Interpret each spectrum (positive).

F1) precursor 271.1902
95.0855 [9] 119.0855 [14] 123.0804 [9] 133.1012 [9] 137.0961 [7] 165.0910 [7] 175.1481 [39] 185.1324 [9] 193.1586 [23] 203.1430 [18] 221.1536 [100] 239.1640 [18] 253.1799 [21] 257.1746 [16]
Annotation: Tentatively the lipid FA 14:2;O2 methyl ester (C15H26O4, [M+H]+). Estimated probability 0.53. RT 9.8 min.
Fragment ions: 95.0855 = C7H11+ loss of C8H16O4; 119.0855 = C9H11+ loss of C6H16O4; 133.1012 = C10H13+ loss of C5H14O4; 137.0961 = C9H13O+ loss of C6H14O3; 175.1481 = C13H19+ loss of C2H8O4; 185.1324 = C14H17+ loss of CH10O4; 193.1586 = C13H21O+ loss of C2H6O3; 203.1430 = C14H19O+ loss of CH8O3; 221.1536 = C14H21O2+ loss of CH6O2; 239.1640 = C14H23O3+ loss of CH4O; 253.1799 = C15H25O3+ loss of H2O; 257.1746 = C14H25O4+ loss of CH2

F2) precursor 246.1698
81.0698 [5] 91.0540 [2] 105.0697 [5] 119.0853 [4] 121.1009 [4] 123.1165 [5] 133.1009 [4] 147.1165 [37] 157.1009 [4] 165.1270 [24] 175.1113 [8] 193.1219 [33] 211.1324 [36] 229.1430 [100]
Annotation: Likely the lipid FA 12:2;O2 (C12H20O4, [M+NH4]+). Estimated probability 0.72. RT 6.9 min.
Fragment ions: 81.0698 = C6H9+ loss of C6H15NO4; 105.0697 = C8H9+ loss of C4H15NO4; 123.1165 = C9H15+ loss of C3H9NO4; 147.1165 = C11H15+ loss of CH9NO4; 157.1009 = C12H13+ loss of H11NO4; 165.1270 = C11H17O+ loss of CH7NO3; 175.1113 = C12H15O+ loss of H9NO3; 193.1219 = C12H17O2+ loss of 2 H2O + NH3; 211.1324 = C12H19O3+ loss of H2O + NH3; 229.1430 = C12H21O4+ loss of NH3

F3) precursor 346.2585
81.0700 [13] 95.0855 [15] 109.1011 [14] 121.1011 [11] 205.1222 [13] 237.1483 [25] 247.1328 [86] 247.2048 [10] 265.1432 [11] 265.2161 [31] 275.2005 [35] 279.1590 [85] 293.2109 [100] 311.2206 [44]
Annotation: Ion C18H36NO5+, likely [M+NH4]+ of C18H32O5; structure open. RT 9.2 min.

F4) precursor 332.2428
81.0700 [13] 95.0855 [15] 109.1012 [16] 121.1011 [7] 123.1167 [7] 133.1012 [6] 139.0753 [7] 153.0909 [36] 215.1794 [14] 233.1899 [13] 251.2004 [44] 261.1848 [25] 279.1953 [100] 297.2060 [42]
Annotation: [M+NH4]+ of C17H30O5; a weak lead is 5-oxoheptadecanedioic acid, O=C(O)CCCCCCCCCCCC(=O)CCCC(=O)O or something close to it. Estimated probability 0.51. RT 8.6 min.
Fragment ions: 81.0700 = C6H9+; 95.0855 = C7H11+; 109.1012 = C8H13+; 123.1167 = C9H15+; 133.1012 = C10H13+ loss of C7H21NO5; 139.0753 = C8H11O2+ loss of C9H23NO3; 153.0909 = C9H13O2+ loss of C8H21NO3; 215.1794 = C16H23+ loss of CH11NO5; 233.1899 = C16H25O+ loss of CH9NO4; 251.2004 = C16H27O2+ loss of CH7NO3; 261.1848 = C17H25O2+ loss of H9NO3; 279.1953 = C17H27O3+ loss of 2 H2O + NH3; 297.2060 = C17H29O4+ loss of H2O + NH3
Ranked candidates for C17H30O5 [M+NH4]+: 9-oxoheptadecanedioic acid, O=C(O)CCCCCCCC(=O)CCCCCCCC(=O)O, p=30%; 5-oxoheptadecanedioic acid, O=C(O)CCCCCCCCCCCC(=O)CCCC(=O)O, p=4%; 6-oxoheptadecanedioic acid, O=C(O)CCCCCCCCCCC(=O)CCCCC(=O)O, p=3%; none of these, p=63%

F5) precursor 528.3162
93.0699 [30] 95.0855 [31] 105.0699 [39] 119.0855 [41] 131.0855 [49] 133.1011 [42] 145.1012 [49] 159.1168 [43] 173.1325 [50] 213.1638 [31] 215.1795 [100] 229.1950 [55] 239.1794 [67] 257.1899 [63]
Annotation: Tentative composition C27H46NO9+. Estimated probability 0.60. RT 9.7 min.
Fragment ions: 93.0699 = C7H9+; 95.0855 = C7H11+; 105.0699 = C8H9+; 119.0855 = C9H11+; 131.0855 = C10H11+; 133.1011 = C10H13+; 145.1012 = C11H13+; 159.1168 = C12H15+; 173.1325 = C13H17+; 213.1638 = C16H21+; 215.1795 = C16H23+; 229.1950 = C17H25+; 239.1794 = C18H23+; 257.1899 = C18H25O+

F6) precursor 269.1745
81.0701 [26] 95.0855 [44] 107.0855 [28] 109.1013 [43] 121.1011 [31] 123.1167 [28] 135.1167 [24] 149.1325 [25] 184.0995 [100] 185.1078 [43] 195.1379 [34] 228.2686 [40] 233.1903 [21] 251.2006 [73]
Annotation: Tentative composition C15H25O4+. Estimated probability 0.88. RT 9.8 min.
Fragment ions: 81.0701 = C6H9+ loss of C9H16O4; 95.0855 = C7H11+ loss of C8H14O4; 107.0855 = C8H11+ loss of C7H14O4; 109.1013 = C8H13+ loss of C7H12O4; 123.1167 = C9H15+ loss of C6H10O4; 135.1167 = C10H15+ loss of C5H10O4; 149.1325 = C11H17+ loss of C4H8O4; 195.1379 = C12H19O2+ loss of C3H6O2

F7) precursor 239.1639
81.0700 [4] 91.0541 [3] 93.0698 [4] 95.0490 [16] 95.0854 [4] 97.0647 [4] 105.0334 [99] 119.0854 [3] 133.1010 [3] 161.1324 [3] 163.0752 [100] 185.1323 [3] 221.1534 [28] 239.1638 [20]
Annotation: Composition C14H23O3+; not identified further. Possibly formed in the source. Estimated probability 0.96. RT 7.5 min.
Fragment ions: 93.0698 = C7H9+ loss of C7H14O3; 95.0490 = C6H7O+ loss of C8H16O2; 97.0647 = C6H9O+ loss of C8H14O2; 105.0334 = C7H5O+ loss of C7H18O2; 221.1534 = C14H21O2+ loss of H2O; 239.1638 = C14H23O3+ precursor

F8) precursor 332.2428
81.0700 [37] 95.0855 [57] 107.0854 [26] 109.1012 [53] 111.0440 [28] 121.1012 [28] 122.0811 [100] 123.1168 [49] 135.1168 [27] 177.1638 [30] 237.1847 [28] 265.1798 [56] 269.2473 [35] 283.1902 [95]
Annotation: Tentative composition C17H34NO5+. Estimated probability 0.81. RT 9.8 min.
Fragment ions: 81.0700 = C6H9+; 95.0855 = C7H11+; 107.0854 = C8H11+; 109.1012 = C8H13+; 111.0440 = C6H7O2+; 122.0811 = C4H12NO3+; 123.1168 = C9H15+; 135.1168 = C10H15+ loss of C7H19NO5; 177.1638 = C13H21+ loss of C4H13NO5; 237.1847 = C15H25O2+ loss of C2H9NO3; 265.1798 = C16H25O3+ loss of CH9NO2; 283.1902 = C16H27O4+ loss of CH7NO

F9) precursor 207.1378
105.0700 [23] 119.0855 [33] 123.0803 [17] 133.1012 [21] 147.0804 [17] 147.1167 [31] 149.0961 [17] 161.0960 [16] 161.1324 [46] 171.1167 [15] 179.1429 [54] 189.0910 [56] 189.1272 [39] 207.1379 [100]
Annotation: Composition C13H19O2+; not identified further. Estimated probability 1.00. RT 7.6 min.
Fragment ions: 105.0700 = C8H9+ loss of C5H10O2; 119.0855 = C9H11+ loss of C4H8O2; 133.1012 = C10H13+ loss of C3H6O2; 147.0804 = C10H11O+ loss of C3H8O; 147.1167 = C11H15+ loss of C2H4O2; 149.0961 = C10H13O+ loss of C3H6O; 161.0960 = C11H13O+ loss of C2H6O; 161.1324 = C12H17+ loss of CH2O2; 171.1167 = C13H15+ loss of 2 H2O; 179.1429 = C12H19O+ loss of CO; 189.1272 = C13H17O+ loss of H2O; 207.1379 = C13H19O2+ precursor

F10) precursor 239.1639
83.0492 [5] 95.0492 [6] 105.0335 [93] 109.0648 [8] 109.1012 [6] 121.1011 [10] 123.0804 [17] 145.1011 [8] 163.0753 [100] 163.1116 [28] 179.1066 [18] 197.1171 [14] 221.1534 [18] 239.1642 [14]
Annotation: Ion C14H23O3+, likely [M+H]+ of C14H22O3; structure open. Estimated probability 0.81. RT 7.6 min.
Fragment ions: 83.0492 = C5H7O+ loss of C9H16O2; 95.0492 = C6H7O+ loss of C8H16O2; 105.0335 = C7H5O+ loss of C7H18O2; 109.0648 = C7H9O+ loss of C7H14O2; 109.1012 = C8H13+ loss of C6H10O3; 145.1011 = C11H13+ loss of C3H10O3; 163.1116 = C11H15O+ loss of C3H8O2; 179.1066 = C11H15O2+ loss of C3H8O; 197.1171 = C11H17O3+ loss of C3H6; 221.1534 = C14H21O2+ loss of H2O; 239.1642 = C14H23O3+ precursor

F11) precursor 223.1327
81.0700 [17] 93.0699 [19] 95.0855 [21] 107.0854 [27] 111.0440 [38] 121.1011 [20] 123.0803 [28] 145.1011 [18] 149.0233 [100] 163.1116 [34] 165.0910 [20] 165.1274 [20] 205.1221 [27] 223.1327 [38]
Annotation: Composition C13H19O3+; not identified further. Estimated probability 1.00. RT 8.0 min.
Fragment ions: 81.0700 = C6H9+ loss of C7H10O3; 93.0699 = C7H9+ loss of C6H10O3; 95.0855 = C7H11+ loss of C6H8O3; 107.0854 = C8H11+ loss of C5H8O3; 111.0440 = C6H7O2+ loss of C7H12O; 145.1011 = C11H13+ loss of C2H6O3; 163.1116 = C11H15O+ loss of C2H4O2; 165.0910 = C10H13O2+ loss of C3H6O; 165.1274 = C11H17O+ loss of C2H2O2; 205.1221 = C13H17O2+ loss of H2O; 223.1327 = C13H19O3+ precursor

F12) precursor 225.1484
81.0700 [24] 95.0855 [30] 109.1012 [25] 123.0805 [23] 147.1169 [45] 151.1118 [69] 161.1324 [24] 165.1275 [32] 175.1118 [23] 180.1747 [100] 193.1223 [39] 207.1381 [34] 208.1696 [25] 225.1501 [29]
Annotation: Ion C13H21O3+, likely [M+H]+ of C13H20O3; structure open. Estimated probability 0.97. RT 8.2 min.
Fragment ions: 81.0700 = C6H9+ loss of C7H12O3; 95.0855 = C7H11+ loss of C6H10O3; 109.1012 = C8H13+ loss of C5H8O3; 147.1169 = C11H15+ loss of C2H6O3; 151.1118 = C10H15O+ loss of C3H6O2; 161.1324 = C12H17+ loss of CH2O2 + H2O; 165.1275 = C11H17O+ loss of C2H4O2; 175.1118 = C12H15O+ loss of CH6O2; 193.1223 = C12H17O2+ loss of CH4O; 207.1381 = C13H19O2+ loss of H2O; 225.1501 = C13H21O3+ precursor

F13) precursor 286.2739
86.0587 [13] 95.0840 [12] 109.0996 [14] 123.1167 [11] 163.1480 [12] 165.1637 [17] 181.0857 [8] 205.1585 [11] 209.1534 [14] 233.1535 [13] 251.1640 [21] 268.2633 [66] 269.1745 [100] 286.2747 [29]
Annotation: Composition C17H36NO2+; not identified further. A better scan would help confirm this. Some main peaks are unassigned, so the spectrum may be mixed. RT 9.3 min.

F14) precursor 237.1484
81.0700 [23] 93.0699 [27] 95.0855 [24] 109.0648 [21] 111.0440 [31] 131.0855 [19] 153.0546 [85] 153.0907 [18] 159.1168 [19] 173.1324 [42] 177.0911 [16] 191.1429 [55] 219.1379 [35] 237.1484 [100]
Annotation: Composition C14H21O3+; not identified further. A better scan would help confirm this. Estimated probability 0.98. RT 6.7 min.
Fragment ions: 81.0700 = C6H9+ loss of C8H12O3; 93.0699 = C7H9+ loss of C7H12O3; 95.0855 = C7H11+ loss of C7H10O3; 109.0648 = C7H9O+ loss of C7H12O2; 111.0440 = C6H7O2+ loss of C8H14O; 131.0855 = C10H11+ loss of C4H10O3; 153.0546 = C8H9O3+ loss of C6H12; 153.0907 = C9H13O2+ loss of C5H8O; 159.1168 = C12H15+ loss of C2H6O3; 173.1324 = C13H17+ loss of CH2O2 + H2O; 177.0911 = C11H13O2+ loss of C3H8O; 191.1429 = C13H19O+ loss of CH2O2; 219.1379 = C14H19O2+ loss of H2O; 237.1484 = C14H21O3+ precursor

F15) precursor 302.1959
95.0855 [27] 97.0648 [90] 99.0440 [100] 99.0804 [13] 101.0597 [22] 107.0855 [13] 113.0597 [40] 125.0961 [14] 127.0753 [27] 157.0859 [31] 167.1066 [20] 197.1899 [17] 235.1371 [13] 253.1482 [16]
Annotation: Ion C15H28NO5+, likely [M+NH4]+ of C15H24O5; structure open. Estimated probability 0.89. RT 7.6 min.
Fragment ions: 95.0855 = C7H11+; 97.0648 = C6H9O+; 99.0440 = C5H7O2+; 99.0804 = C6H11O+; 101.0597 = C5H9O2+; 107.0855 = C8H11+ loss of C7H17NO5; 113.0597 = C6H9O2+ loss of C9H19NO3; 125.0961 = C8H13O+ loss of C7H15NO4; 127.0753 = C7H11O2+ loss of C8H17NO3; 157.0859 = C8H13O3+ loss of C7H15NO2; 167.1066 = C10H15O2+ loss of C5H13NO3; 197.1899 = C13H25O+ loss of C2H3NO4

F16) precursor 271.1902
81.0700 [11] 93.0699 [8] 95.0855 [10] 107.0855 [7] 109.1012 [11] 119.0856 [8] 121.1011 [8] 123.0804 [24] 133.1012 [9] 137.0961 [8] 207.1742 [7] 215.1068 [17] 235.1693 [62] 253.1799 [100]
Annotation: Tentatively the lipid FA 15:2;O2 (C15H26O4, [M+H]+). Estimated probability 0.58. RT 8.5 min.
Fragment ions: 81.0700 = C6H9+ loss of C9H18O4; 93.0699 = C7H9+ loss of C8H18O4; 95.0855 = C7H11+ loss of C8H16O4; 107.0855 = C8H11+ loss of C7H16O4; 109.1012 = C8H13+ loss of C7H14O4; 119.0856 = C9H11+ loss of C6H16O4; 133.1012 = C10H13+ loss of C5H14O4; 137.0961 = C9H13O+ loss of C6H14O3; 207.1742 = C14H23O+ loss of CH2O2 + H2O; 235.1693 = C15H23O2+ loss of 2 H2O; 253.1799 = C15H25O3+ loss of H2O

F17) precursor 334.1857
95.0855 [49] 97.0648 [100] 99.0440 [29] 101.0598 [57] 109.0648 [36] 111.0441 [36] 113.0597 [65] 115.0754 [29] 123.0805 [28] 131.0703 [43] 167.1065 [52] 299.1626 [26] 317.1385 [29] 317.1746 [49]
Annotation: Tentative composition C15H28NO7+. Estimated probability 0.80. RT 7.0 min.
Fragment ions: 95.0855 = C7H11+; 97.0648 = C6H9O+; 99.0440 = C5H7O2+; 101.0598 = C5H9O2+; 109.0648 = C7H9O+; 111.0441 = C6H7O2+; 113.0597 = C6H9O2+; 115.0754 = C6H11O2+; 131.0703 = C6H11O3+; 167.1065 = C10H15O2+ loss of C5H13NO5

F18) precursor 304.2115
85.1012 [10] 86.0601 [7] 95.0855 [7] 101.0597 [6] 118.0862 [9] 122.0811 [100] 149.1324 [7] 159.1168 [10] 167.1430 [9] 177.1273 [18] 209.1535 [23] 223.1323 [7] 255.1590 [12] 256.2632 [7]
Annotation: Tentative composition C15H30NO5+. Estimated probability 0.86. RT 9.3 min.
Fragment ions: 85.1012 = C6H13+; 86.0601 = C4H8NO+; 95.0855 = C7H11+; 101.0597 = C5H9O2+; 118.0862 = C5H12NO2+ loss of C10H18O3; 122.0811 = C4H12NO3+ loss of C11H18O2; 149.1324 = C11H17+ loss of C4H13NO5; 159.1168 = C12H15+ loss of C3H15NO5; 167.1430 = C11H19O+ loss of C4H11NO4; 177.1273 = C12H17O+ loss of C3H13NO4; 209.1535 = C13H21O2+ loss of C2H9NO3; 223.1323 = C13H19O3+ loss of C2H11NO2; 255.1590 = C14H23O4+ loss of CH7NO

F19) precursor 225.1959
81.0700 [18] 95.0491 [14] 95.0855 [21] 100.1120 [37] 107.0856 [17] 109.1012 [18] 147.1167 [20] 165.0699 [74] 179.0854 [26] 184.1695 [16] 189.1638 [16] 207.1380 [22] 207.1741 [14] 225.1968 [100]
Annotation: Tentative composition C13H25N2O+. A better scan would help confirm this. Estimated probability 0.87. RT 8.5 min.
Fragment ions: 81.0700 = C6H9+ loss of C7H16N2O; 95.0491 = C6H7O+ loss of C7H18N2; 95.0855 = C7H11+ loss of C6H14N2O; 100.1120 = C6H14N+ loss of C7H11NO; 107.0856 = C8H11+ loss of C5H14N2O; 109.1012 = C8H13+ loss of C5H12N2O; 147.1167 = C11H15+ loss of C2H10N2O; 184.1695 = C11H22NO+ loss of C2H3N; 225.1968 = C13H25N2O+ precursor

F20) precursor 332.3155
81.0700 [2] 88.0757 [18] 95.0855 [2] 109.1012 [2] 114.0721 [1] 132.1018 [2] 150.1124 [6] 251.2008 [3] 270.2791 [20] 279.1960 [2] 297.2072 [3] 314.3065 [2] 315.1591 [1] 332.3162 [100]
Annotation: Ion C19H42NO3+, likely [M+H]+ of C19H41NO3; structure open. Estimated probability 0.79. RT 9.2 min.
Fragment ions: 81.0700 = C6H9+; 88.0757 = C4H10NO+; 95.0855 = C7H11+; 109.1012 = C8H13+; 132.1018 = C6H14NO2+; 150.1124 = C6H16NO3+ loss of C13H26; 270.2791 = C17H36NO+ loss of C2H6O2; 332.3162 = C19H42NO3+ precursor
Ranked candidates for C19H41NO3 [M+H]+: CCCCCCCCCCCCCN(CCO)CCOCCO (in silico), p=12%; none of these, p=88%

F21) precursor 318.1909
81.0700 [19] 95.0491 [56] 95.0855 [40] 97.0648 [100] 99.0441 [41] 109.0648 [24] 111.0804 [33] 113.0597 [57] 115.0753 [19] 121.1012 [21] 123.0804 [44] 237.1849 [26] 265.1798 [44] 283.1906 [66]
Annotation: Ion C15H28NO6+, likely [M+NH4]+ of C15H24O6; structure open. Estimated probability 0.81. RT 8.5 min.
Fragment ions: 81.0700 = C6H9+; 95.0491 = C6H7O+; 95.0855 = C7H11+; 97.0648 = C6H9O+; 99.0441 = C5H7O2+; 109.0648 = C7H9O+; 111.0804 = C7H11O+; 113.0597 = C6H9O2+; 115.0753 = C6H11O2+

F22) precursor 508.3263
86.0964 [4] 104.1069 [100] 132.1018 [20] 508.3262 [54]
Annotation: [M+H]+ of C28H45NO7; probably CCC=CCC=CCC=CCC=CCC=CCC(=O)OCC(O)COC(OCC[N+](C)(C)C)C(=O)[O-] or a near isomer. Estimated probability 0.71. RT 9.6 min.
Fragment ions: 104.1069 = C5H14NO+; 132.1018 = C6H14NO2+; 508.3262 = C28H46NO7+ precursor
Ranked candidates for C28H45NO7 [M+H]+: CCC=CCC=CCC=CCC=CCC=CCC(=O)OCC(O)COC(OCC[N+](C)(C)C)C(=O)[O-], p=71%; none of these, p=29%

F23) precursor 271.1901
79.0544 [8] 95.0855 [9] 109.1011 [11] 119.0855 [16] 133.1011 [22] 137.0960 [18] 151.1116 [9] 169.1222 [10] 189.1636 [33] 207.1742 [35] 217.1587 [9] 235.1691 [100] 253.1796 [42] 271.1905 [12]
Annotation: Ion C15H27O4+, likely [M+H]+ of C15H26O4; structure open. Estimated probability 0.83. RT 9.2 min.
Fragment ions: 79.0544 = C6H7+ loss of C9H20O4; 95.0855 = C7H11+ loss of C8H16O4; 109.1011 = C8H13+ loss of C7H14O4; 119.0855 = C9H11+ loss of C6H16O4; 133.1011 = C10H13+ loss of C5H14O4; 137.0960 = C9H13O+ loss of C6H14O3; 151.1116 = C10H15O+ loss of C5H12O3; 169.1222 = C10H17O2+ loss of C5H10O2; 189.1636 = C14H21+ loss of CH6O4; 207.1742 = C14H23O+ loss of CH2O2 + H2O; 217.1587 = C15H21O+ loss of 3 H2O; 235.1691 = C15H23O2+ loss of 2 H2O; 253.1796 = C15H25O3+ loss of H2O; 271.1905 = C15H27O4+ precursor

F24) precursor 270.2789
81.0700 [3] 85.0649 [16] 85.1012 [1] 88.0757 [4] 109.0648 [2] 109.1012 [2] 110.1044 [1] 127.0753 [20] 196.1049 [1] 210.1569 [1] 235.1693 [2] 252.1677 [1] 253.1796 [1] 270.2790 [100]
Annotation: Ion C17H36NO+, likely [M+H]+ of C17H35NO; structure open. Estimated probability 0.80. RT 9.5 min.
Fragment ions: 81.0700 = C6H9+ loss of C11H27NO; 85.0649 = C5H9O+ loss of C12H27N; 85.1012 = C6H13+ loss of C11H23NO; 88.0757 = C4H10NO+ loss of C13H26; 109.1012 = C8H13+ loss of C9H23NO; 270.2790 = C17H36NO+ precursor

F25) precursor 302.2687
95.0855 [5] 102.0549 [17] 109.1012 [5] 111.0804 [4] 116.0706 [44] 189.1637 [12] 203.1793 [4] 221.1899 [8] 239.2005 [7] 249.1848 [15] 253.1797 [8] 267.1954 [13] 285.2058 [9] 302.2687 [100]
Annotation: [M+H]+ of C17H35NO3; probably CCCCCCCCCCCCCNC(C(=O)O)C(C)O or a near isomer. A better scan would help confirm this. Estimated probability 0.75. RT 9.5 min.
Fragment ions: 95.0855 = C7H11+; 102.0549 = C4H8NO2+; 109.1012 = C8H13+ loss of C9H23NO3; 111.0804 = C7H11O+ loss of C10H25NO2; 116.0706 = C5H10NO2+ loss of C12H26O; 189.1637 = C14H21+ loss of C3H15NO3; 203.1793 = C15H23+ loss of C2H13NO3; 221.1899 = C15H25O+ loss of C2H11NO2; 239.2005 = C15H27O2+ loss of C2H9NO; 302.2687 = C17H36NO3+ precursor
Ranked candidates for C17H35NO3 [M+H]+: CCCCCCCCCCCCCNC(C(=O)O)C(C)O, p=33%; none of these, p=67%

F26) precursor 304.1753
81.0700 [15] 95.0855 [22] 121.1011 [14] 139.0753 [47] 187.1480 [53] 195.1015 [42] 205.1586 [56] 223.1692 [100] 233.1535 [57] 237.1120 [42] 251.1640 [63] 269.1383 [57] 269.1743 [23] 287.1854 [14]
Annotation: Tentative composition C14H26NO6+. This ion alone may not settle the call. RT 7.2 min.

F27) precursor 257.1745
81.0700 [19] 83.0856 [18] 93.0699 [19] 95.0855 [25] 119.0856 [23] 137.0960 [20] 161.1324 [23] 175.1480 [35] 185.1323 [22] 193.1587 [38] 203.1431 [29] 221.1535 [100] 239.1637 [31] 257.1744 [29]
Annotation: Tentatively the lipid FA 14:2;O2 (C14H24O4, [M+H]+). Estimated probability 0.64. RT 8.1 min.
Fragment ions: 81.0700 = C6H9+ loss of C8H16O4; 83.0856 = C6H11+ loss of C8H14O4; 93.0699 = C7H9+ loss of C7H16O4; 95.0855 = C7H11+ loss of C7H14O4; 119.0856 = C9H11+ loss of C5H14O4; 137.0960 = C9H13O+ loss of C5H12O3; 161.1324 = C12H17+ loss of C2H8O4; 175.1480 = C13H19+ loss of CH6O4; 185.1323 = C14H17+ loss of H8O4; 193.1587 = C13H21O+ loss of CH2O2 + H2O; 203.1431 = C14H19O+ loss of 3 H2O; 221.1535 = C14H21O2+ loss of 2 H2O; 239.1637 = C14H23O3+ loss of H2O; 257.1744 = C14H25O4+ precursor

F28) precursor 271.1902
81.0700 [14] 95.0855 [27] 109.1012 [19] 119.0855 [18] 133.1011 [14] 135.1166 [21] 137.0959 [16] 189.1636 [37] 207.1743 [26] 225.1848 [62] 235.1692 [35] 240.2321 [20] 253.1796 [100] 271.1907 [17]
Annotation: Tentatively the lipid FA 15:2;O2 (C15H26O4, [M+H]+). Estimated probability 0.57. RT 8.7 min.
Fragment ions: 81.0700 = C6H9+ loss of C9H18O4; 95.0855 = C7H11+ loss of C8H16O4; 109.1012 = C8H13+ loss of C7H14O4; 119.0855 = C9H11+ loss of C6H16O4; 133.1011 = C10H13+ loss of C5H14O4; 135.1166 = C10H15+ loss of C5H12O4; 137.0959 = C9H13O+ loss of C6H14O3; 189.1636 = C14H21+ loss of CH6O4; 207.1743 = C14H23O+ loss of CH2O2 + H2O; 225.1848 = C14H25O2+ loss of CH2O2; 235.1692 = C15H23O2+ loss of 2 H2O; 253.1796 = C15H25O3+ loss of H2O; 271.1907 = C15H27O4+ precursor

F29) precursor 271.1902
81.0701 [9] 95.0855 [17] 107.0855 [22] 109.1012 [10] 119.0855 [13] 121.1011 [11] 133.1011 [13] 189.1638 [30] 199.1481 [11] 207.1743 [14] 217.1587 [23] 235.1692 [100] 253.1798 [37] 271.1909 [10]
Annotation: Tentatively the lipid FA 15:2;O2 (C15H26O4, [M+H]+). Estimated probability 0.59. RT 8.3 min.
Fragment ions: 81.0701 = C6H9+ loss of C9H18O4; 95.0855 = C7H11+ loss of C8H16O4; 107.0855 = C8H11+ loss of C7H16O4; 109.1012 = C8H13+ loss of C7H14O4; 119.0855 = C9H11+ loss of C6H16O4; 133.1011 = C10H13+ loss of C5H14O4; 189.1638 = C14H21+ loss of CH6O4; 199.1481 = C15H19+ loss of H8O4; 207.1743 = C14H23O+ loss of CH2O2 + H2O; 217.1587 = C15H21O+ loss of 3 H2O; 235.1692 = C15H23O2+ loss of 2 H2O; 253.1798 = C15H25O3+ loss of H2O; 271.1909 = C15H27O4+ precursor

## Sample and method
Source given for the study: environmental samples
Mass spectrometer: Q Exactive
Extract: solid phase extraction (PPL)
Setting: pier surface seawater
Material: surface seawater dissolved organic matter
Project: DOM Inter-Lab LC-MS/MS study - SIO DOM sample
